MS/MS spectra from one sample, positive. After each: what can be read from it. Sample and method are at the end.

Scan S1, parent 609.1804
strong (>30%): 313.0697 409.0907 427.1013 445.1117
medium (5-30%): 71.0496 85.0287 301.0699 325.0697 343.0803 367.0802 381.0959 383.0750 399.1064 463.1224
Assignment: [M+H]+ of C28H32O15; a weak lead is COc1cc2oc(-c3ccc(O)c(O)c3)cc(=O)c2c(O)c1C1OC(CO)C(O)C(O)C1OC1OC(C)C(O)C(O)C1O or something close to it. Likely class: Flavonoids. (p = 0.51). RT 303 s.
Annotated peaks: 463.1224 = C22H23O11+; 445.1117 = C22H21O10+; 427.1013 = C22H19O9+; 399.1064 = C21H19O8+; 383.0750 = C20H15O8+; 381.0959 = C21H17O7+; 367.0802 = C20H15O7+; 343.0803 = C18H15O7+; 325.0697 = C18H13O6+; 313.0697 = C17H13O6+; 301.0699 = C16H13O6+; 85.0287 = C4H5O2+; 71.0496 = C4H7O+

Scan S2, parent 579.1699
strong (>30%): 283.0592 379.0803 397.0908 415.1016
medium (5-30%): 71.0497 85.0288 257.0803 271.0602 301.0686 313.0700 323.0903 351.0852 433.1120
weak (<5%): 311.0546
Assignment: [M+H]+ of C27H30O14; a weak lead is isovitexin 2''-O-rhamnoside, CC1OC(OC2C(c3c(O)cc4oc(-c5ccc(O)cc5)cc(=O)c4c3O)OC(CO)C(O)C2O)C(O)C(O)C1O or something close to it. (p = 0.67). RT 303 s.
Annotated peaks: 433.1120 = C21H21O10+; 415.1016 = C21H19O9+; 397.0908 = C21H17O8+; 351.0852 = C20H15O6+; 323.0903 = C19H15O5+; 313.0700 = C17H13O6+; 311.0546 = C17H11O6+; 283.0592 = C16H11O5+; 271.0602 = C15H11O5+; 257.0803 = C15H13O4+; 85.0288 = C4H5O2+; 71.0497 = C4H7O+

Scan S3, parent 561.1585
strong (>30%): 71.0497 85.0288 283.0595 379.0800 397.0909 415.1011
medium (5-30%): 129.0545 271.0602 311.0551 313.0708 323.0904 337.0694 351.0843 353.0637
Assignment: Likely cassiaoccidentalin A, CC1OC(c2c(O)cc3oc(-c4ccc(O)cc4)cc(=O)c3c2O)C(OC2OC(C)C(O)C(O)C2O)C(=O)C1O or a close isomer (C27H28O13, [M+H]+). Likely class: Flavonoids. (p = 0.88). RT 304 s.
Annotated peaks: 415.1011 = C21H19O9+; 397.0909 = C21H17O8+; 379.0800 = C21H15O7+; 337.0694 = C19H13O6+; 323.0904 = C19H15O5+; 313.0708 = C17H13O6+; 311.0551 = C17H11O6+; 283.0595 = C16H11O5+; 271.0602 = C15H11O5+; 129.0545 = C6H9O3+; 85.0288 = C4H5O2+; 71.0497 = C4H7O+
Candidates for C27H28O13 [M+H]+, with the chance of each: cassiaoccidentalin A, CC1OC(c2c(O)cc3oc(-c4ccc(O)cc4)cc(=O)c3c2O)C(OC2OC(C)C(O)C(O)C2O)C(=O)C1O: 16%; CC1OC(c2c(O)cc(O)c3c(=O)cc(-c4ccc(O)cc4)oc23)C(OC2OC(C)C(O)C(O)C2O)C(=O)C1O: 4%; other: 80%

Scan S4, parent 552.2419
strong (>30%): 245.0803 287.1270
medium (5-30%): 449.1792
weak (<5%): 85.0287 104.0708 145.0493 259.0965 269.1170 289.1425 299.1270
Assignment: Tentative formulas, best first: C25H39NNaO11+ 0.26; C20H43NO14P+ 0.22; C27H38NO11+ 0.13. RT 305 s.

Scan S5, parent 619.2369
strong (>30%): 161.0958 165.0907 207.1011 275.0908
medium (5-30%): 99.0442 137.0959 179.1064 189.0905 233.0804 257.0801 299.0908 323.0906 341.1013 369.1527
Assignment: Likely formula C29H40O13 ([M+Na]+, ion C29H40NaO13+). This ion alone may not settle the call. (p = 0.72). RT 307 s.
Annotated peaks: 369.1527 = C16H26NaO8+; 275.0908 = C15H15O5+; 257.0801 = C15H13O4+; 233.0804 = C13H13O4+; 207.1011 = C12H15O3+; 189.0905 = C12H13O2+; 179.1064 = C11H15O2+; 165.0907 = C10H13O2+; 161.0958 = C11H13O+; 137.0959 = C9H13O+; 99.0442 = C5H7O2+

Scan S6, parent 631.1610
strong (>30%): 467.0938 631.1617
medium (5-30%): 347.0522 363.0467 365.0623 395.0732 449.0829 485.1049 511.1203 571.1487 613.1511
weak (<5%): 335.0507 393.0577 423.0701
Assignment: [M+Na]+ of C28H32O15; a weak lead is COc1cc(-c2cc(=O)c3c(O)c(C4OC(CO)C(O)C(O)C4OC4OC(C)C(O)C(O)C4O)c(O)cc3o2)ccc1O or something close to it. Likely class: Flavonoids. (p = 0.51). RT 309 s.
Annotated peaks: 631.1617 = C28H32NaO15+ precursor; 613.1511 = C28H30NaO14+ (H2O lost); 511.1203 = C24H24NaO11+; 485.1049 = C22H22NaO11+; 467.0938 = C22H20NaO10+; 449.0829 = C22H18NaO9+; 423.0701 = C20H16NaO9+; 395.0732 = C19H16NaO8+; 393.0577 = C19H14NaO8+; 365.0623 = C18H14NaO7+; 363.0467 = C18H12NaO7+; 347.0522 = C18H12NaO6+

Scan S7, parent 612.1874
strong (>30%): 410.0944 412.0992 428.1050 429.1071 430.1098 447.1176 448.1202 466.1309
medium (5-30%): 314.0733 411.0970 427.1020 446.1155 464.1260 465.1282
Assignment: Mass differences fit C6H10O4 to 466.1309. Tentative formulas, best first: C22H34N3O17+ 0.31. RT 309 s.

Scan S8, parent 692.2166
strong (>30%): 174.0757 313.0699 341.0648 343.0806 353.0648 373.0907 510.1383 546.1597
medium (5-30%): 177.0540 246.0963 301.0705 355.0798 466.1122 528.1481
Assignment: Likely formula C32H37NO16 ([M+H]+, ion C32H38NO16+). (p = 0.80). RT 312 s.
Annotated peaks: 546.1597 = C26H28NO12+; 510.1383 = C26H24NO10+; 466.1122 = C24H20NO9+; 373.0907 = C19H17O8+; 355.0798 = C19H15O7+; 353.0648 = C19H13O7+; 343.0806 = C18H15O7+; 341.0648 = C18H13O7+; 313.0699 = C17H13O6+; 301.0705 = C16H13O6+; 246.0963 = C10H16NO6+; 177.0540 = C10H9O3+; 174.0757 = C7H12NO4+

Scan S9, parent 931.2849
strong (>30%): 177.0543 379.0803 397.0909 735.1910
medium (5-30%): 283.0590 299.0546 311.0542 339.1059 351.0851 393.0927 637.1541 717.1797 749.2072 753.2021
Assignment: Likely formula C44H50O22 ([M+H]+, ion C44H51O22+). Likely class: Flavonoids. (p = 0.88). RT 312 s.
Annotated peaks: 753.2021 = C37H37O17+; 749.2072 = C38H37O16+; 735.1910 = C37H35O16+; 637.1541 = C32H29O14+; 397.0909 = C21H17O8+; 379.0803 = C21H15O7+; 351.0851 = C20H15O6+; 311.0542 = C17H11O6+; 299.0546 = C16H11O6+; 283.0590 = C16H11O5+; 177.0543 = C10H9O3+

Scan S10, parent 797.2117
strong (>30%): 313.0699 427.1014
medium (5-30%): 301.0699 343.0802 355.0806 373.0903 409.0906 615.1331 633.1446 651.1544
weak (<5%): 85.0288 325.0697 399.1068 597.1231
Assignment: Likely formula C35H40O21 ([M+H]+, ion C35H41O21+). A better scan would help confirm this. (p = 0.77). RT 314 s.
Annotated peaks: 651.1544 = C29H31O17+; 633.1446 = C29H29O16+; 615.1331 = C29H27O15+; 427.1014 = C22H19O9+; 409.0906 = C22H17O8+; 373.0903 = C19H17O8+; 355.0806 = C19H15O7+; 343.0802 = C18H15O7+; 313.0699 = C17H13O6+; 301.0699 = C16H13O6+

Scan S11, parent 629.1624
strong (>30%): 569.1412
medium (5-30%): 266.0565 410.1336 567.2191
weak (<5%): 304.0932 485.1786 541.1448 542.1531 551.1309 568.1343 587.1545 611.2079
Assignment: Mass differences fit C2H4O2 to 569.1412. Tentative formulas, best first: C32H30NaO12+ 0.41. RT 315 s.

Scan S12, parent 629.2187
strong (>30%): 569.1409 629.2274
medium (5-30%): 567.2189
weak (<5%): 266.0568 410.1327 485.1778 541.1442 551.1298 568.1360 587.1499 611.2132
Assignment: Tentative formulas, best first: C27H37N2O15+ 0.38. RT 315 s.

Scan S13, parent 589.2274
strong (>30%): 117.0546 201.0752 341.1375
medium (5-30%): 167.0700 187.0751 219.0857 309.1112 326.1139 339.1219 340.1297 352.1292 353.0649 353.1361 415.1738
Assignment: Likely formula C30H36O12 ([M+H]+, ion C30H37O12+). (p = 0.70). RT 315 s.
Annotated peaks: 415.1738 = C23H27O7+; 353.0649 = C19H13O7+; 352.1292 = C21H20O5+•; 341.1375 = C20H21O5+; 340.1297 = C20H20O5+•; 339.1219 = C20H19O5+; 326.1139 = C19H18O5+•; 309.1112 = C19H17O4+; 219.0857 = C9H15O6+; 201.0752 = C9H13O5+; 187.0751 = C12H11O2+; 167.0700 = C9H11O3+; 117.0546 = C5H9O3+

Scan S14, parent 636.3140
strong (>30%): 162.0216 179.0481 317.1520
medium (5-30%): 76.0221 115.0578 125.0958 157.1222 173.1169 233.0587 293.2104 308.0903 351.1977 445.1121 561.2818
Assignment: Likely formula C28H49N3O11S ([M+H]+, ion C28H50N3O11S+). Likely class: Carboxylic acids and derivatives. (p = 0.74). RT 317 s.
Annotated peaks: 561.2818 = C26H45N2O9S+ (C2H5NO2 lost); 317.1520 = C14H25N2O4S+; 308.0903 = C10H18N3O6S+; 293.2104 = C18H29O3+; 233.0587 = C8H13N2O4S+; 179.0481 = C5H11N2O3S+; 173.1169 = C9H17O3+; 162.0216 = C5H8NO3S+; 157.1222 = C9H17O2+; 125.0958 = C8H13O+; 115.0578 = C6H11S+; 76.0221 = C2H6NS+

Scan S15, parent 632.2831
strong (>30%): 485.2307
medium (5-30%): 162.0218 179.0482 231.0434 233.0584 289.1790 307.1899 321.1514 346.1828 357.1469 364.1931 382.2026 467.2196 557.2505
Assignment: Best ion formula, uncertain: C28H46N3O11S+. (p = 0.56). RT 320 s.
Annotated peaks: 557.2505 = C26H41N2O9S+ (C2H5NO2 lost); 364.1931 = C20H30NO3S+; 357.1469 = C16H25N2O5S+; 321.1514 = C18H25O3S+; 307.1899 = C18H27O4+; 179.0482 = C5H11N2O3S+; 162.0218 = C5H8NO3S+

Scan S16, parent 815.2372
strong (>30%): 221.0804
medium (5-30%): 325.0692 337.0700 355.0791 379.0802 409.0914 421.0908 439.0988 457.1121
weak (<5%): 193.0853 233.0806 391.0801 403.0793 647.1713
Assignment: [M+H]+ of C39H42O19; a weak lead is Spinosin 6'''-(E)-sinapoyl ester, COc1cc(C=CC(=O)OCC2OC(OC3C(c4c(OC)cc5oc(-c6ccc(O)cc6)cc(=O)c5c4O)OC(CO)C(O)C3O)C(O)C(O)C2O)cc(OC)c1O or something close to it. Likely class: Flavonoids. (p = 0.51). RT 322 s.
Annotated peaks: 457.1121 = C23H21O10+; 421.0908 = C23H17O8+; 409.0914 = C22H17O8+; 379.0802 = C21H15O7+; 337.0700 = C19H13O6+; 221.0804 = C12H13O4+

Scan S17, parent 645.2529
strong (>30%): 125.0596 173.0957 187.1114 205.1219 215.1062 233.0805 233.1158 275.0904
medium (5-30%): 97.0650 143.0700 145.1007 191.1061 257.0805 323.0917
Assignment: Tentative formulas, best first: C33H41O13+ 0.63. If right, neutral C33H40O13, [M+H]+. If C33H41O13+: fragments: 323.0917 C19H15O5+, 275.0904 C15H15O5+, 257.0805 C15H13O4+, 233.0805 C13H13O4+, 215.1062 C14H15O2+, 205.1219 C13H17O2+, 191.1061 C12H15O2+, 187.1114 C13H15O+, 173.0957 C12H13O+, 145.1007 C11H13+, 143.0700 C7H11O3+, 125.0596 C7H9O2+, 97.0650 C6H9O+. RT 323 s.

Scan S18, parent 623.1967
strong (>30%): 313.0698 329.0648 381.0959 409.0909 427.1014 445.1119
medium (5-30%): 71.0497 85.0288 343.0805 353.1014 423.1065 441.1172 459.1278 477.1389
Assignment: Likely formula C29H34O15 ([M+H]+, ion C29H35O15+). Likely class: Flavonoids. (p = 0.95). RT 326 s.
Annotated peaks: 477.1389 = C23H25O11+; 459.1278 = C23H23O10+; 445.1119 = C22H21O10+; 441.1172 = C23H21O9+; 427.1014 = C22H19O9+; 381.0959 = C21H17O7+; 353.1014 = C20H17O6+; 343.0805 = C18H15O7+; 329.0648 = C17H13O7+; 313.0698 = C17H13O6+; 85.0288 = C4H5O2+; 71.0497 = C4H7O+

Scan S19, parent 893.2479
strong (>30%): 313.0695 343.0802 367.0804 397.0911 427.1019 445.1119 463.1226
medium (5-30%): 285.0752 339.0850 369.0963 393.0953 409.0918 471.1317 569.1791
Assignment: Unknown. RT 330 s.

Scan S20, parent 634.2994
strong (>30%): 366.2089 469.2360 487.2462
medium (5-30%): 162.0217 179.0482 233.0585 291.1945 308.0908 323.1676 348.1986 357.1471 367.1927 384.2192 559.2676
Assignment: Likely formula C28H47N3O11S ([M+H]+, ion C28H48N3O11S+). Likely class: Carboxylic acids and derivatives. (p = 0.81). RT 333 s.
Annotated peaks: 559.2676 = C26H43N2O9S+ (C2H5NO2 lost); 384.2192 = C20H34NO4S+; 366.2089 = C20H32NO3S+; 357.1471 = C16H25N2O5S+; 348.1986 = C20H30NO2S+; 323.1676 = C18H27O3S+; 179.0482 = C5H11N2O3S+; 162.0217 = C5H8NO3S+

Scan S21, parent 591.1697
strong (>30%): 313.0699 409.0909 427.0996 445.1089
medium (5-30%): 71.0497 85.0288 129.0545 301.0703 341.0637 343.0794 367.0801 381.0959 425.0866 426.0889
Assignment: Likely formula C28H30O14 ([M+H]+, ion C28H31O14+). RT 334 s.

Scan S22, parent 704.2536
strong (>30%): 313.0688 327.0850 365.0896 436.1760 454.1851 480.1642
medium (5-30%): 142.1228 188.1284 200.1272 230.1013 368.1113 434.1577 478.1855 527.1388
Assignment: By mass alone: 142.1228 C8H16NO+. RT 336 s.

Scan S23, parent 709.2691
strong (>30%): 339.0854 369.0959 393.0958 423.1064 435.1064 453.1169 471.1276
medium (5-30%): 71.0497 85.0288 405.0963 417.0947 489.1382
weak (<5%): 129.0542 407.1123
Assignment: By mass alone: 85.0288 C4H5O2+, 71.0497 C4H7O+. Tentative formulas, best first: C28H46N4O15P+ 0.10. RT 337 s.

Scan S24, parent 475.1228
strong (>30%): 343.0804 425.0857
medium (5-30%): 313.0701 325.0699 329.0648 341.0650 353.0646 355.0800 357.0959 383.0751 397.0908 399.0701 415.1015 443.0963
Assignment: Likely formula C23H22O11 ([M+H]+, ion C23H23O11+). (p = 0.88). RT 338 s.
Annotated peaks: 443.0963 = C22H19O10+ (CH4O lost); 425.0857 = C22H17O9+ (CH6O2 lost); 415.1015 = C21H19O9+ (C2H4O2 lost); 399.0701 = C20H15O9+ (C3H8O2 lost); 397.0908 = C21H17O8+ (C2H6O3 lost); 383.0751 = C20H15O8+ (C3H8O3 lost); 357.0959 = C19H17O7+; 355.0800 = C19H15O7+; 353.0646 = C19H13O7+; 343.0804 = C18H15O7+; 341.0650 = C18H13O7+; 329.0648 = C17H13O7+; 325.0699 = C18H13O6+; 313.0701 = C17H13O6+

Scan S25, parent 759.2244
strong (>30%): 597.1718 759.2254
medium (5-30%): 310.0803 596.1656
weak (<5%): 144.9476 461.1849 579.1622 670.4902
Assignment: Mass differences fit C6H10O5 to 597.1718. Tentative formulas, best first: C38H40NaO15+ 0.29; C27H45N4O17P2+ 0.12. RT 340 s.

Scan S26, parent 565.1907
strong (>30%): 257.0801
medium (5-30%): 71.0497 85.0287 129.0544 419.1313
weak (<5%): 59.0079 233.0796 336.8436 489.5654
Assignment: [M+H]+ of C27H32O13; a weak lead is CC1OC(OCC2OC(Oc3cc(O)c4c(c3)OC(c3ccccc3)CC4=O)C(O)C(O)C2O)C(O)C(O)C1O or something close to it. Likely class: Flavonoids. (p = 0.52). RT 341 s.
Annotated peaks: 257.0801 = C15H13O4+; 129.0544 = C6H9O3+; 85.0287 = C4H5O2+; 71.0497 = C4H7O+
Candidates for C27H32O13 [M+H]+, with the chance of each: CC1OC(OCC2OC(Oc3cc(O)c4c(c3)OC(c3ccccc3)CC4=O)C(O)C(O)C2O)C(O)C(O)C1O: 33%; Pinocembrin 7-rhamnosylglucoside, CC1OC(OC2C(Oc3cc(O)c4c(c3)OC(c3ccccc3)CC4=O)OC(CO)C(O)C2O)C(O)C(O)C1O: 11%; other: 56%

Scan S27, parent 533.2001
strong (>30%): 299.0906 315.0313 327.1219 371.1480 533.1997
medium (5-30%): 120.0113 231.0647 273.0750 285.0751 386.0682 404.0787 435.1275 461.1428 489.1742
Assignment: Ion formula C27H33O11+; adduct and structure open. A better scan would help confirm this. (p = 0.95). RT 341 s.
Annotated peaks: 533.1997 = C27H33O11+ precursor; 489.1742 = C25H29O10+ (C2H4O lost); 461.1428 = C23H25O10+ (C4H8O lost); 435.1275 = C21H23O10+ (C6H10O lost); 371.1480 = C21H23O6+; 327.1219 = C19H19O5+; 299.0906 = C17H15O5+; 285.0751 = C16H13O5+; 273.0750 = C15H13O5+; 231.0647 = C13H11O4+

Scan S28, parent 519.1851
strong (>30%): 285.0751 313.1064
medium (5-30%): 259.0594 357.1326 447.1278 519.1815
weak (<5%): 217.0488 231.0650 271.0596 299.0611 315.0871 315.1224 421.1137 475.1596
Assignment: Best ion formula, uncertain: C26H31O11+. (p = 0.76). RT 344 s.
Annotated peaks: 519.1815 = C26H31O11+ precursor; 447.1278 = C22H23O10+ (C4H8O lost); 357.1326 = C20H21O6+; 313.1064 = C18H17O5+; 285.0751 = C16H13O5+; 271.0596 = C15H11O5+; 259.0594 = C14H11O5+; 217.0488 = C12H9O4+

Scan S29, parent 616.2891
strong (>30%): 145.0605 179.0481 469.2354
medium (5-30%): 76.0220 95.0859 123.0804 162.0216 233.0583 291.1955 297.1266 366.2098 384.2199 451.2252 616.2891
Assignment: By mass alone: 145.0605 C5H9N2O3+, 95.0859 C7H11+. RT 345 s.

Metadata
Species: Senna alexandrina
MS platform: Orbitrap Fusion
Study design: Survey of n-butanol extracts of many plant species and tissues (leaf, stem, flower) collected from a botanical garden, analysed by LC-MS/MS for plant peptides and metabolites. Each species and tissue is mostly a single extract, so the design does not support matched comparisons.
Material: flower
Setting: botanical garden, adult live plants
Project: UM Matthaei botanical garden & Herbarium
